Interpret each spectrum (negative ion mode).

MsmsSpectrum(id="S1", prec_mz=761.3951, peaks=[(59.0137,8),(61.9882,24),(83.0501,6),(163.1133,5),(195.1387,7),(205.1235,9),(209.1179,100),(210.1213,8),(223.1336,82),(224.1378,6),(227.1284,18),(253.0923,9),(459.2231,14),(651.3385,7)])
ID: Small ions: 163.1133 C11H15O-, 59.0137 C2H3O2-. Energy setting: 27.5.

MsmsSpectrum(id="S2", prec_mz=759.3071, peaks=[(59.0137,8,"C2H3O2-"),(71.0138,8,"C3H3O2-"),(72.9931,2),(75.0086,8,"C2H3O3-"),(85.0294,10,"C4H5O2-"),(87.0085,3),(95.0137,3),(99.0086,6,"C4H3O3-"),(113.0243,12,"C5H5O3-"),(121.0294,50,"C7H5O2-"),(231.0506,4,"C9H11O7-"),(249.0611,34,"C9H13O8-"),(371.0977,100,"C16H19O10-"),(372.1011,11)])
ID: Ion formula probably C35H51O18-. Energy setting: 27.5.

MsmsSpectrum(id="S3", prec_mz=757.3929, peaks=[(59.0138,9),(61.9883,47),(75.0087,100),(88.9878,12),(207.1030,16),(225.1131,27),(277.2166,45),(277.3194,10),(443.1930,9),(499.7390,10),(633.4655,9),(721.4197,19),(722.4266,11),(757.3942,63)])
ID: Neutral losses: HCl to 721.4197. Small ions: 75.0087 C2H3O3-, 59.0138 C2H3O2-. Energy setting: 27.5.

MsmsSpectrum(id="S4", prec_mz=757.2912, peaks=[(59.0137,47,"C2H3O2-"),(71.0137,32,"C3H3O2-"),(99.0451,35,"C5H7O2-"),(119.0501,81,"C8H7O-"),(145.0293,75,"C9H5O2-"),(161.0606,60,"C10H9O2-"),(163.0400,85,"C9H7O3-"),(205.0503,61,"C11H9O4-"),(207.1386,49,"C13H19O2-"),(251.1285,100,"C14H19O4-"),(265.0714,62,"C13H13O6-"),(431.1914,79,"C20H31O10-"),(577.2277,88,"C29H37O12-"),(757.2912,99,"C35H49O18- precursor")])
ID: Ion formula probably C35H49O18-. Energy setting: 27.5.

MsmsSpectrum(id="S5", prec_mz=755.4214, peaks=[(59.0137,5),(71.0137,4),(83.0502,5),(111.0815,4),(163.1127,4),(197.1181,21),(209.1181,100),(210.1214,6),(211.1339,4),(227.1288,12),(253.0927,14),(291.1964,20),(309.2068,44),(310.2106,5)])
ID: Ranked ion formulas (unconfirmed): C39H63O14-, score 0.75. Under C39H63O14-: fragments: 309.2068 C18H29O4-, 291.1964 C18H27O3-, 253.0927 C9H17O8-, 227.1288 C12H19O4-, 209.1181 C12H17O3-, 197.1181 C11H17O3-, 163.1127 C11H15O-, 111.0815 C7H11O-, 83.0502 C5H7O-, 59.0137 C2H3O2-. Energy setting: 27.5.

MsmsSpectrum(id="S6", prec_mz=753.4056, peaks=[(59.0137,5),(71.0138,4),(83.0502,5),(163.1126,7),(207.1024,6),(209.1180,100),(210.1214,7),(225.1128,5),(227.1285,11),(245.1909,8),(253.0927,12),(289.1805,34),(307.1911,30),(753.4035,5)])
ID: Ranked ion formulas (unconfirmed): C39H61O14-, score 0.68. Under C39H61O14-: fragments: 307.1911 C18H27O4-, 289.1805 C18H25O3-, 253.0927 C9H17O8-, 245.1909 C17H25O-, 227.1285 C12H19O4-, 225.1128 C12H17O4-, 209.1180 C12H17O3-, 207.1024 C12H15O3-, 163.1126 C11H15O-, 83.0502 C5H7O-, 71.0138 C3H3O2-, 59.0137 C2H3O2-. Energy setting: 27.5.

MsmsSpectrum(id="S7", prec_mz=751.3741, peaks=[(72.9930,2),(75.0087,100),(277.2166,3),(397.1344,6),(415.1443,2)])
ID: Ranked ion formulas (unconfirmed): C48H51N2O6-, score 0.12. Small ions: 75.0087 C2H3O3-. Energy setting: 27.5.

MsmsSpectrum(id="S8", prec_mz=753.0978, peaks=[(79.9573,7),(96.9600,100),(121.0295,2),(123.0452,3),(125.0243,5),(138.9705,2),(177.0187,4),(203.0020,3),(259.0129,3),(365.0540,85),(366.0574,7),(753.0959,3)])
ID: Ranked ion formulas (unconfirmed): C31H29O20S-, score 0.08. Energy setting: 27.5.

MsmsSpectrum(id="S9", prec_mz=751.1507, peaks=[(59.0136,2),(96.9600,4),(121.0294,3),(125.0241,2),(133.0295,2),(151.0031,4),(284.0323,40,"C15H8O6-•"),(285.0399,85,"C15H9O6-"),(286.0433,8),(301.0352,2),(303.0902,3),(447.0927,100,"C21H19O11-"),(448.0963,14)])
ID: Ion formula probably C36H31O18-. Energy setting: 27.5.

MsmsSpectrum(id="S10", prec_mz=748.5124, peaks=[(59.0137,25,"C2H3O2-"),(71.0137,15,"C3H3O2-"),(89.0243,20,"C3H5O3-"),(101.0243,12,"C4H5O3-"),(113.0242,9,"C5H5O3-"),(119.0350,8,"C4H7O4-"),(179.0556,9,"C6H11O6-"),(225.2212,3),(532.4742,13,"C34H62NO3-"),(533.4767,3),(550.4845,8,"C34H64NO4-"),(712.5355,100,"C40H74NO9-"),(713.5392,28),(748.5129,33,"C40H75ClNO9- precursor")])
ID: Tentatively the lipid HexCer 34:2;O3 (C40H75NO9, [M+Cl]-). Energy setting: 27.5.

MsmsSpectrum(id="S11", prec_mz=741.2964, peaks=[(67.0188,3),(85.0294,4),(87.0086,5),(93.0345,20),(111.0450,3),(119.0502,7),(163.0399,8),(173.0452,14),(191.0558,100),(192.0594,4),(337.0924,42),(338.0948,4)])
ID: Ranked ion formulas (unconfirmed): C35H49O17-, score 0.79. Top candidate: [M-H]- of C35H50O17. Under C35H49O17-: main product ions: 337.0924 C16H17O8-, 191.0558 C7H11O6-, 173.0452 C7H9O5-, 163.0399 C9H7O3-, 119.0502 C8H7O-, 93.0345 C6H5O-, 87.0086 C3H3O3-. Energy setting: 27.5.

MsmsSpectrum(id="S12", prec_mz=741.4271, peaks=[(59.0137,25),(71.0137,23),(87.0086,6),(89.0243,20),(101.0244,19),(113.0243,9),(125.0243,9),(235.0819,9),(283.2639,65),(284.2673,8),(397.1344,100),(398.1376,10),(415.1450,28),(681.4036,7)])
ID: Small ions: 113.0243 C5H5O3-, 101.0244 C4H5O3-, 89.0243 C3H5O3-, 87.0086 C3H3O3-, 71.0137 C3H3O2-, 59.0137 C2H3O2-. Commonly read as 89.0243 (lactate), though other structures fit. Energy setting: 27.5.

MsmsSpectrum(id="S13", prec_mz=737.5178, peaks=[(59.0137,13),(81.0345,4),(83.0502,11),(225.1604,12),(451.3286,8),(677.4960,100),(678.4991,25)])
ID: Neutral losses: C2H4O2 to 677.4960. Small ions: 59.0137 C2H3O2-. Energy setting: 27.5.

MsmsSpectrum(id="S14", prec_mz=737.4239, peaks=[(59.0135,7,"C2H3O2-"),(61.9881,12),(78.9588,7,"O3P-"),(209.1180,59,"C12H17O3-"),(210.1204,5),(227.1277,18),(235.0815,9),(253.0934,10,"C9H17O8-"),(255.2328,100,"C16H31O2-"),(256.2353,9),(279.2328,12,"C18H31O2-"),(445.2063,5),(491.3220,10,"C25H47O9-"),(737.4222,41,"C36H66O13P- precursor")])
ID: Ion formula probably C36H66O13P-. Energy setting: 27.5.

MsmsSpectrum(id="S15", prec_mz=737.4109, peaks=[(59.0138,4,"C2H3O2-"),(61.9883,4),(69.0345,3,"C4H5O-"),(71.0138,5,"C3H3O2-"),(101.0245,3,"C4H5O3-"),(161.0973,3,"C11H13O-"),(169.1230,2,"C10H17O2-"),(179.1076,7,"C11H15O2-"),(197.1181,39,"C11H17O3-"),(223.0972,2,"C12H15O4-"),(253.0921,2),(277.2169,48,"C18H29O2-"),(278.2206,5),(737.4106,100,"C39H61O13- precursor")])
ID: C39H61O13-; most likely C39H62O13 as [M-H]-. No structure assigned. Energy setting: 27.5.

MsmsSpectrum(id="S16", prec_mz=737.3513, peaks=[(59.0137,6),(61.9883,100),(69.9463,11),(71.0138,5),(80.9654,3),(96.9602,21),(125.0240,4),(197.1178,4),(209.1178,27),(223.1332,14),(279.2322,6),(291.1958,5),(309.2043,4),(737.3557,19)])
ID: Small ions: 71.0138 C3H3O2-, 59.0137 C2H3O2-. Energy setting: 27.5.

MsmsSpectrum(id="S17", prec_mz=737.3050, peaks=[(71.0137,9,"C3H3O2-"),(78.9858,6,"CH3O2S-"),(79.9573,14),(80.9651,75,"HO3S-"),(85.0294,4,"C4H5O2-"),(94.9808,17,"CH3O3S-"),(134.9757,5,"C3H3O4S-"),(148.9912,6,"C4H5O4S-"),(152.9861,6,"C3H5O5S-"),(164.9862,14,"C4H5O5S-"),(209.1179,5,"C12H17O3-"),(225.0072,25,"C6H9O7S-"),(509.1699,4,"C21H33O12S-"),(737.3048,100,"C33H53O16S- precursor")])
ID: Ion formula probably C33H53O16S-. Energy setting: 27.5.

MsmsSpectrum(id="S18", prec_mz=733.3648, peaks=[(59.0137,2),(61.9882,7),(83.0501,3),(96.9600,8),(163.1127,3),(165.1284,2),(209.1180,100,"C12H17O3-"),(210.1214,6),(227.1285,14,"C12H19O4-"),(253.0926,5,"C9H17O8-"),(445.2072,3)])
ID: Ion formula probably C35H57O16-. Energy setting: 27.5.

MsmsSpectrum(id="S19", prec_mz=733.2704, peaks=[(59.0138,18,"C2H3O2-"),(71.0138,16,"C3H3O2-"),(73.0293,3),(83.0137,2),(85.0294,8,"C4H5O2-"),(89.0244,11,"C3H5O3-"),(101.0244,12,"C4H5O3-"),(113.0244,7,"C5H5O3-"),(119.0349,5,"C4H7O4-"),(125.0243,2),(165.0556,2),(289.0706,5),(443.1916,100,"C21H31O10-"),(444.1954,13)])
ID: Ion formula probably C36H45O16-. Energy setting: 27.5.

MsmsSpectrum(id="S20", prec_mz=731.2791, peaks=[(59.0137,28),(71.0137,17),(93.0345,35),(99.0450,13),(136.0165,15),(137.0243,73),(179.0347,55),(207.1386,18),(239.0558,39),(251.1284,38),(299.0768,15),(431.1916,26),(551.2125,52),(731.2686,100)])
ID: Ranked ion formulas (unconfirmed): C33H47O18-, score 0.46. Small ions: 71.0137 C3H3O2-, 59.0137 C2H3O2-. Energy setting: 27.5.

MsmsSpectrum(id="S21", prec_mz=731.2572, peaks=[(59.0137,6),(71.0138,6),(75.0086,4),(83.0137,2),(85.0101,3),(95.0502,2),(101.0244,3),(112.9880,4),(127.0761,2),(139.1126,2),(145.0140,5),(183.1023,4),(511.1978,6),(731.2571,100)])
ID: Ranked ion formulas (unconfirmed): C36H43O16-, score 0.71. Under C36H43O16-: fragment formulas: 511.1978 C28H31O9-, 183.1023 C10H15O3-, 145.0140 C5H5O5-, 139.1126 C9H15O-, 127.0761 C7H11O2-, 112.9880 C4HO4-, 101.0244 C4H5O3-, 95.0502 C6H7O-, 83.0137 C4H3O2-, 75.0086 C2H3O3-, 71.0138 C3H3O2-, 59.0137 C2H3O2-. Energy setting: 27.5.

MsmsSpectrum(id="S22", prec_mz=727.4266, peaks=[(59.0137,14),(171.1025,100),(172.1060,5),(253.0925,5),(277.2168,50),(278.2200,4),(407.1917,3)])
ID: Ranked ion formulas (unconfirmed): C38H63O13-, score 0.77. Under C38H63O13-: main product ions: 277.2168 C18H29O2-, 253.0925 C9H17O8-, 171.1025 C9H15O3-, 59.0137 C2H3O2-. Energy setting: 27.5.

MsmsSpectrum(id="S23", prec_mz=727.4114, peaks=[(59.0137,24,"C2H3O2-"),(71.0138,23,"C3H3O2-"),(85.0295,6,"C4H5O2-"),(89.0244,22,"C3H5O3-"),(101.0243,20,"C4H5O3-"),(113.0244,9,"C5H5O3-"),(125.0245,9,"C6H5O3-"),(143.0347,5,"C6H7O4-"),(235.0821,9,"C9H15O7-"),(269.2482,74,"C17H33O2-"),(270.2514,7),(397.1344,100,"C15H25O12-"),(398.1376,9),(415.1456,27,"C15H27O13-")])
ID: Ion formula probably C34H63O16-. Energy setting: 27.5.

MsmsSpectrum(id="S24", prec_mz=727.1930, peaks=[(59.0137,35,"C2H3O2-"),(71.0138,21,"C3H3O2-"),(85.0294,65,"C4H5O2-"),(87.0087,100,"C3H3O3-"),(95.0138,22,"C5H3O2-"),(97.0294,29,"C5H5O2-"),(113.0244,22,"C5H5O3-"),(175.0246,59,"C6H7O6-"),(199.0246,39,"C8H7O6-"),(217.0350,23,"C8H9O7-"),(303.0714,19,"C12H15O9-"),(387.0928,20,"C16H19O11-"),(709.1805,19),(727.1921,27,"C28H39O22- precursor")])
ID: C28H39O22-; most likely C28H40O22 as [M-H]-. No structure assigned. Energy setting: 27.5.

MsmsSpectrum(id="S25", prec_mz=725.3513, peaks=[(59.0137,62,"C2H3O2-"),(61.9884,70),(71.0137,19,"C3H3O2-"),(96.9600,56),(121.0294,20,"C7H5O2-"),(141.0164,14),(207.1030,14,"C12H15O3-"),(209.1181,92,"C12H17O3-"),(211.1340,100,"C12H19O3-"),(227.1282,22),(269.0448,24),(373.2581,14),(447.2206,15),(725.3516,36,"C34H58ClO14- precursor")])
ID: Ion formula probably C34H58ClO14-. Energy setting: 27.5.

MsmsSpectrum(id="S26", prec_mz=725.2084, peaks=[(59.0137,9,"C2H3O2-"),(61.9882,11),(83.0502,32,"C5H7O-"),(93.0344,20,"C6H5O-"),(96.9599,13),(109.0294,43,"C6H5O2-"),(111.0451,44,"C6H7O2-"),(121.0294,100,"C7H5O2-"),(123.0452,15,"C7H7O2-"),(137.0243,26,"C7H5O3-"),(155.0349,18,"C7H7O4-"),(209.1182,9,"C12H17O3-"),(269.0456,9,"C15H9O5-"),(527.1547,8,"C27H27O11-")])
ID: Ion formula probably C36H37O16-. Energy setting: 27.5.

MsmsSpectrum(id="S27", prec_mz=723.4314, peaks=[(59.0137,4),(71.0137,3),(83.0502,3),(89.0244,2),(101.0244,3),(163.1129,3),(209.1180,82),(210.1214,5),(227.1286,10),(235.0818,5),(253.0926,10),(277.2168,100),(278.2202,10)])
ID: Ranked ion formulas (unconfirmed): C39H63O12-, score 0.70. Top candidate: [M-H]- of C39H64O12. Under C39H63O12-: fragments: 277.2168 C18H29O2-, 253.0926 C9H17O8-, 235.0818 C9H15O7-, 227.1286 C12H19O4-, 209.1180 C12H17O3-. Energy setting: 27.5.

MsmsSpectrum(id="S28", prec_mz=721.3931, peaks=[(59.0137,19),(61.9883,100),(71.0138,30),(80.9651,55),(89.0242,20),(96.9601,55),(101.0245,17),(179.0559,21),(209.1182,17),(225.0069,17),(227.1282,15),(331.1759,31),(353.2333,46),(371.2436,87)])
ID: Small ions: 101.0245 C4H5O3-, 89.0242 C3H5O3-, 71.0138 C3H3O2-, 59.0137 C2H3O2-. Commonly read as 89.0242 (lactate), though other structures fit. Energy setting: 27.5.

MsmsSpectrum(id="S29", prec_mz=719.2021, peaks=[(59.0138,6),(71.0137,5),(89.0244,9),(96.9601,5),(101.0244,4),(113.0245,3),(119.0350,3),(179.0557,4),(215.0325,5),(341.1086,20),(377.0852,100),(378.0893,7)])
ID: Ranked ion formulas (unconfirmed): C34H39O15S-, score 0.42. Small ions: 89.0244 C3H5O3-, 71.0137 C3H3O2-, 59.0138 C2H3O2-. Energy setting: 27.5.

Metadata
Study organism: Salix chienii
Instrument: Q Exactive
Dataset: Reference metabolome of Salix chienii, several tissues, redundant spectra removed
